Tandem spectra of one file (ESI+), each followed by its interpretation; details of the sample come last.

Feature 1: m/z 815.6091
431.295, 19; 408.310, 256 "C24H42NO4+"; 390.306, 68; 390.284, 14; 372.311, 82 "C21H42NO4+"; 372.287, 367 "C24H38NO2+"; 362.736, 13; 354.278, 999 "C24H36NO+"; 337.251, 320 "C24H33O+"; 336.266, 17; 319.257, 20; 319.237, 131 "C19H31N2O2+"; 239.187, 11; 227.178, 14; 227.141, 27; 209.132, 33
Call: Ion formula probably C48H83N2O8+. Likely class: Steroids and steroid derivatives. (p = 0.87). Observed at 1004 s.
Chance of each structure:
- CC(CCC(N)=O)C1CCC2C3C(O)CC4CC(O)CCC4(C)C3CC(O)C12C as [2M+H]+: 0.30
- CC(CCC(=O)NC1CCC2(C)C(C1)CC(O)C1C2CC(O)C2(C)C(C(C)CCC(=O)O)CCC12)C1CCC2C3C(O)CC4CC(O)CCC4(C)C3CC(O)C12C as [M+NH4]+: 0.03
- not listed: 0.67

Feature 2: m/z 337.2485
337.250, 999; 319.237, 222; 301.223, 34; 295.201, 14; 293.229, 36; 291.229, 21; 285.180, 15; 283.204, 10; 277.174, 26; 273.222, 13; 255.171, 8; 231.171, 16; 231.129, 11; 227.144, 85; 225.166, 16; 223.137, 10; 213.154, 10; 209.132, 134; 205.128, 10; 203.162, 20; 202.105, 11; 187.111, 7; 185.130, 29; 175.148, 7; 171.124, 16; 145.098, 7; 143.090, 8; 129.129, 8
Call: Ion formula probably C24H33O+. Possibly formed in the source. Observed at 1002 s.

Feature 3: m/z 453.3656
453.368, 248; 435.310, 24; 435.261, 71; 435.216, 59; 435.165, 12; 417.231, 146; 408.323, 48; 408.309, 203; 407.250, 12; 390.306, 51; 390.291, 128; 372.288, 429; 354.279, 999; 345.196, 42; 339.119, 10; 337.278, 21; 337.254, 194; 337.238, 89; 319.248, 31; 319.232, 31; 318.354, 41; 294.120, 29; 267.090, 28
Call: Neutral losses: C2H7N to 408.309. Formula candidates: C26H49N2O4+ (49% of fragment height). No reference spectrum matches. Observed at 1003 s.

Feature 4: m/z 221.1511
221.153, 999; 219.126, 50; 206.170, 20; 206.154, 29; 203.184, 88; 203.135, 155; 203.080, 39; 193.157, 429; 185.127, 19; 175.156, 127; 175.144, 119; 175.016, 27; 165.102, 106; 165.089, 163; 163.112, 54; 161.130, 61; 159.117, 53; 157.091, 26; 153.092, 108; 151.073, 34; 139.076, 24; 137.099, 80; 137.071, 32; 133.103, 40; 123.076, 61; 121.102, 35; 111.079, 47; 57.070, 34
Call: Ion formula probably C14H21O2+. Observed at 1010 s.

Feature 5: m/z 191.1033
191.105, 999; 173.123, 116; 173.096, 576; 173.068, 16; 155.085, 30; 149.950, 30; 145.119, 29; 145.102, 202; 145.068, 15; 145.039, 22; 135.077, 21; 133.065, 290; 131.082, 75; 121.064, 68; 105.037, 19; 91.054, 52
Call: No formula scored well. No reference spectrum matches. Observed at 998 s.

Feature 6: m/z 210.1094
210.113, 255 "C11H16NO3+ precursor"; 192.102, 52 "C11H14NO2+"; 182.117, 999 "C10H16NO2+"; 164.107, 387 "C10H14NO+"; 146.097, 32; 136.112, 212 "C9H14N+"; 126.057, 19; 80.049, 14
Call: Ion C11H16NO3+, likely [M+H]+ of C11H15NO3; structure open. (p = 0.75). Observed at 998 s.

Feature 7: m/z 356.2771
347.177, 22; 338.285, 83; 338.266, 399; 338.223, 43; 338.191, 22; 338.167, 108; 324.043, 21; 321.225, 42; 321.175, 21; 320.257, 999 "C20H34NO2+"; 317.725, 21; 311.205, 114; 310.207, 31; 302.241, 51; 292.109, 20; 280.214, 25; 277.214, 136 "C18H29O2+"; 268.217, 67; 268.017, 55; 267.093, 48; 259.199, 38; 241.184, 91; 202.104, 42; 199.157, 42; 196.133, 74 "C11H18NO2+"; 187.135, 32; 149.133, 22; 62.062, 121
Call: Ion C20H38NO4+, likely [M+H]+ of C20H37NO4; structure open. (p = 0.79). Observed at 1015 s.
Chance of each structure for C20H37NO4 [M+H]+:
- CCCCCC(O)CCC1CCCC(=O)N1CCCCCCC(=O)O: 0.07
- CCCCCC(O)CCC1CN(C)C(=O)C1CCCCCCC(=O)O: 0.07
- not listed: 0.86

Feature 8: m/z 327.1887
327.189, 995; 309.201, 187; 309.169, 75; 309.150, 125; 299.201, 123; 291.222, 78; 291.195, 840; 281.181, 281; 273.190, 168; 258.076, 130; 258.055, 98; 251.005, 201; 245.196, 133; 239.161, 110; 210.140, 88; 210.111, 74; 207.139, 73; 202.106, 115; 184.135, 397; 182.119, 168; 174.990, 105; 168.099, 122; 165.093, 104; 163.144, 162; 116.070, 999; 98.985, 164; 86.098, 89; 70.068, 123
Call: Ion formula probably C16H27N2O5+. Observed at 997 s.

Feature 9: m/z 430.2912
430.294, 355 "C26H40NO4+ precursor"; 412.285, 999 "C26H38NO3+"; 394.283, 13; 337.253, 410 "C24H33O+"; 319.242, 177 "C24H31+"; 318.199, 10; 302.172, 12; 295.239, 13; 293.229, 10; 255.174, 12; 243.174, 13; 241.188, 19; 229.159, 12; 227.178, 18; 227.140, 41; 223.149, 12; 213.165, 25; 211.155, 13; 209.131, 43 "C16H17+"; 199.149, 17; 158.079, 19
Call: [M+H-2H2O]+ of C26H43NO6, probably glycocholic acid, CC(CCC(=O)NCC(=O)O)C1CCC2C3C(O)CC4CC(O)CCC4(C)C3CC(O)C12C. Likely class: Steroids and steroid derivatives. (p = 0.87). Observed at 999 s.
Chance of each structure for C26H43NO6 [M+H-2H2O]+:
- glycocholic acid, CC(CCC(=O)NCC(=O)O)C1CCC2C3C(O)CC4CC(O)CCC4(C)C3CC(O)C12C: 0.87
- not listed: 0.13

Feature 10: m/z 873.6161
504.259, 12; 466.314, 79 "C26H44NO6+"; 448.316, 45; 448.295, 87; 431.291, 17; 430.337, 29; 430.297, 480; 420.048, 11; 413.283, 26; 412.285, 999 "C26H38NO3+"; 412.238, 12; 410.966, 11; 408.310, 39; 394.293, 11; 390.307, 34; 390.280, 11; 372.289, 134 "C24H38NO2+"; 355.257, 27; 354.277, 229 "C24H36NO+"; 338.249, 15; 337.255, 233; 319.241, 87 "C24H31+"; 316.187, 15; 295.246, 14; 225.165, 16; 213.158, 19; 211.146, 12
Call: Ion C50H85N2O10+, likely [M+NH4]+ of C50H81NO10; structure open. (p = 0.72). Observed at 1002 s.
Chance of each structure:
- CC(CCC(=O)NCC(=O)OC1CCC2(C)C(C1)CC(O)C1C2CC(O)C2(C)C(C(C)CCC(=O)O)CCC12)C1CCC2C3C(O)CC4CC(O)CCC4(C)C3CC(O)C12C as [M+NH4]+: 0.20
- CC(CCC(=O)NC(O)C(O)NC(=O)CCC(C)C1CCC2C3C(O)CC4CC(O)CCC4(C)C3CC(O)C12C)C1CCC2C3C(O)CC4CC(O)CCC4(C)C3CC(O)C12C as [M+H]+ (in silico): 0.06
- CC(CCC(=O)OC1CCC2(C)C(C1)CC(O)C1C2CC(O)C2(C)C(C(C)CCC(=O)NCC(=O)O)CCC12)C1CCC2C3C(O)CC4CC(O)CCC4(C)C3CC(O)C12C as [M+NH4]+: 0.05
- not listed: 0.69

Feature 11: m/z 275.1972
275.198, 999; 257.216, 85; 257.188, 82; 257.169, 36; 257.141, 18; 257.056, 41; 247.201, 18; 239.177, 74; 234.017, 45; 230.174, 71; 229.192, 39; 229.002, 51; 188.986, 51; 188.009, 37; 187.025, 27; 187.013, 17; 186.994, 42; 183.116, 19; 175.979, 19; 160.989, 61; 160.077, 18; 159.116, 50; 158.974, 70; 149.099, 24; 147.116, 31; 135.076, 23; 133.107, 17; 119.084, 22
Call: Ion formula probably C18H27O2+. Observed at 1005 s.

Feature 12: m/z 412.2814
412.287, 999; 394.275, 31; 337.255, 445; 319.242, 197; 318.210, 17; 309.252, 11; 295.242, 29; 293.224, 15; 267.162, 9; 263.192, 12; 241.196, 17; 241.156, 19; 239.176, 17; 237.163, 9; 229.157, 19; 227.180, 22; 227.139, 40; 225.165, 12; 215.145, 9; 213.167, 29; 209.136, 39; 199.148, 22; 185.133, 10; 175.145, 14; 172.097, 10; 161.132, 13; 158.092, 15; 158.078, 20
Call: Ion formula probably C26H38NO3+. Possibly formed in the source. Observed at 999 s.

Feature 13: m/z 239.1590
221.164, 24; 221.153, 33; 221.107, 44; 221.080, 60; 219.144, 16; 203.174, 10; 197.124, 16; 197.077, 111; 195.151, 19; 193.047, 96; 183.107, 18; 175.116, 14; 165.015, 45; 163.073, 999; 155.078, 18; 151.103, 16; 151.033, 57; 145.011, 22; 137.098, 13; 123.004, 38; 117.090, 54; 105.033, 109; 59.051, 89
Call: Ion formula probably C12H24NaO3+. Another ion of the same compound would help confirm this. Much of the strong signal is not assigned to this ion. Observed at 1010 s.

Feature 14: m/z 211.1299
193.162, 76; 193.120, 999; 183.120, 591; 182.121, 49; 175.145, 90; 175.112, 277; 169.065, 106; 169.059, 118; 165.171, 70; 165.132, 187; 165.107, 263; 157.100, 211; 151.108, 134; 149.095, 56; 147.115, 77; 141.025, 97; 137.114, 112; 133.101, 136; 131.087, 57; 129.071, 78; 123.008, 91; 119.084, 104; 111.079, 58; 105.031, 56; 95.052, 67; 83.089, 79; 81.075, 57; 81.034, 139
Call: Neutral losses: H2O to 193.120, 3 H2O to 157.100. No formula scored well. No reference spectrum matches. Observed at 1003 s.

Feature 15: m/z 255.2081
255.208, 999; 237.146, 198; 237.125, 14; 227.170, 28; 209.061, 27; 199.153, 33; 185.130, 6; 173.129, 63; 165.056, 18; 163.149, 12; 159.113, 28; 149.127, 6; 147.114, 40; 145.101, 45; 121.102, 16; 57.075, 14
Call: Ion formula probably C19H27+. The call may need more than this one scan. Observed at 1003 s.

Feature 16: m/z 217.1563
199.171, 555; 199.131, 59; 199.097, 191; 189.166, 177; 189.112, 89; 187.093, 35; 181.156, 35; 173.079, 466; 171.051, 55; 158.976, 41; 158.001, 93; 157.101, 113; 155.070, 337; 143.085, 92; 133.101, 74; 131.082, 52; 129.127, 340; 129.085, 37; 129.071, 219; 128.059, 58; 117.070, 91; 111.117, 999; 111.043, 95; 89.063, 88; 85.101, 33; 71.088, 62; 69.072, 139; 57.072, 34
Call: By mass alone: 157.101 C12H13+, 143.085 C11H11+, 111.117 C8H15+. No formula scored well. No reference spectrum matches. Observed at 1009 s.

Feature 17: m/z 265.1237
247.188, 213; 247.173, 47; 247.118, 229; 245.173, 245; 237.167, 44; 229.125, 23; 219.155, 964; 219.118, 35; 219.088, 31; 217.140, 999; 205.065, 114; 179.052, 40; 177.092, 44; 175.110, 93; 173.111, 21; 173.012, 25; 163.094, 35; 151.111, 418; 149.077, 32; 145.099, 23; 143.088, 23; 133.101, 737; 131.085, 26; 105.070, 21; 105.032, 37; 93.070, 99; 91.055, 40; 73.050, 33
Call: By mass alone: 133.101 C10H13+, 93.070 C7H9+. No formula scored well. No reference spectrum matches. Observed at 1007 s.

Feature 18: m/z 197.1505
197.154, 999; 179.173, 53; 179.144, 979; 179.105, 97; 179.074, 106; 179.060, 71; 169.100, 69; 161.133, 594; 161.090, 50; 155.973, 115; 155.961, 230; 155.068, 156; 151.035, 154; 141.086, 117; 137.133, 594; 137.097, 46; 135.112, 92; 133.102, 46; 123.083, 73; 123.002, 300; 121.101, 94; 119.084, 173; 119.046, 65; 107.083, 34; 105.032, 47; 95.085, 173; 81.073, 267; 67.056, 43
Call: By mass alone: 135.112 C5H15N2O2+, 121.101 C9H13+. No formula scored well. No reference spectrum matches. Observed at 1009 s.

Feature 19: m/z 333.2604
315.270, 802; 315.230, 72; 315.193, 118; 297.267, 70; 297.243, 423 "C18H33O3+"; 279.233, 999 "C18H31O2+"; 279.166, 23; 271.213, 22; 261.226, 203; 255.254, 97; 243.220, 74; 243.205, 42; 237.194, 41; 209.156, 68; 193.155, 28; 187.145, 94; 177.124, 72; 173.095, 35; 171.095, 44; 155.107, 65 "C9H15O2+"; 153.057, 25; 141.131, 82; 137.135, 97; 135.114, 23; 123.115, 65; 107.084, 35; 95.084, 33; 81.076, 30
Call: Ion C18H37O5+, likely [M+H]+ of C18H36O5; structure open. Likely class: Fatty Acyls. (p = 0.84). Observed at 1017 s.
Chance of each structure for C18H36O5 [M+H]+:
- Isophloionolic acid, O=C(O)CCCCCCCC(O)C(O)CCCCCCCCO: 0.15
- 9,10,13-trihydroxystearic acid, CCCCCC(O)CCC(O)C(O)CCCCCCCC(=O)O: 0.09
- 9,10,12-trihydroxyoctadecanoic acid, CCCCCCC(O)CC(O)C(O)CCCCCCCC(=O)O: 0.04
- not listed: 0.72

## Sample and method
Source: Aspergillus sydowii
Mass spectrometer: TripleTOF 5600
Study design: Aspergillus sydowii was grown at optimal (1 M) and saturated (5.13 M) NaCl to study the metabolome under hypersaline stress. Culture supernatants were compared with their matching salt media controls without the fungus.
Preparation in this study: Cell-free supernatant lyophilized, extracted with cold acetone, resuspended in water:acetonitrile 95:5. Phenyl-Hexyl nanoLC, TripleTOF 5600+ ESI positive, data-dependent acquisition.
Run details: material: culture supernatant; method: TripleTOF 5600+ positive, Phenyl-Hexyl nanoLC; treatment: 5.13 M NaCl; strain: EXF-12860; time: 4 days
Dataset: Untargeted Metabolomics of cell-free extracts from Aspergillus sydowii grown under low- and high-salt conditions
